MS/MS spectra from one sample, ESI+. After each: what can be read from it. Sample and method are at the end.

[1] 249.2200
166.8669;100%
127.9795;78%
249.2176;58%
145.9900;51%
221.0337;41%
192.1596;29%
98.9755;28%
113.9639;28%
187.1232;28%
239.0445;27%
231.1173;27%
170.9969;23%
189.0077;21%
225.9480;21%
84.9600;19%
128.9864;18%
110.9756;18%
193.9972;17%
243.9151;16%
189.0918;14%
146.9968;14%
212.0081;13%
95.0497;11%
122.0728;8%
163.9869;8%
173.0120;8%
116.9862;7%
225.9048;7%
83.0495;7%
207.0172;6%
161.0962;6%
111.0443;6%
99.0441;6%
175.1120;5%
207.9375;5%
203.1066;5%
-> Fragments with one fitting formula: 95.0497 C6H7O+, 83.0495 C5H7O+. RT 41 s.

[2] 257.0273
169.0110;100% "C5H6NaO5+ (C3H4O3 lost)"
215.0164;23% "C6H8NaO7+ (C2H2O lost)"
257.0271;17% "C8H10NaO8+ precursor"
125.0710;14%
81.0702;7%
239.1051;6%
125.0214;4%
197.0064;3%
111.0441;3%
83.0495;3%
109.0651;3%
179.1077;3%
84.0808;3%
151.0753;2%
123.0809;2%
149.0596;2%
123.0436;2%
110.0601;2%
157.0320;2%
222.0773;2%
152.0703;2%
97.0279;2%
163.0750;2%
-> Tentative composition C8H10NaO8+. RT 61 s.

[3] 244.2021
244.2023;100% "C12H26N3O2+ precursor"
100.1122;57% "C6H14N+"
227.1758;34% "C12H23N2O2+ (NH3 lost)"
209.1653;22% "C12H21N2O+ (H2O + NH3 lost)"
114.0915;18% "C6H12NO+"
131.1181;10% "C6H15N2O+"
117.1389;4% "C6H17N2+"
157.0975;4% "C7H13N2O2+ (C5H13N lost)"
199.1086;3%
128.0706;3% "C6H10NO2+"
111.0439;2%
100.0757;2%
83.0857;2%
96.0804;2%
-> Tentatively N'-(6-aminohexyl)hexanediamide, NCCCCCCNC(=O)CCCCC(N)=O (C12H25N3O2, [M+H]+). RT 68 s.
Candidates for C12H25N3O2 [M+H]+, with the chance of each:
  N'-(6-aminohexyl)hexanediamide, NCCCCCCNC(=O)CCCCC(N)=O (0.51)
  something else (0.49)

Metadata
Source given for the study: environmental samples
MS platform: Q Exactive
This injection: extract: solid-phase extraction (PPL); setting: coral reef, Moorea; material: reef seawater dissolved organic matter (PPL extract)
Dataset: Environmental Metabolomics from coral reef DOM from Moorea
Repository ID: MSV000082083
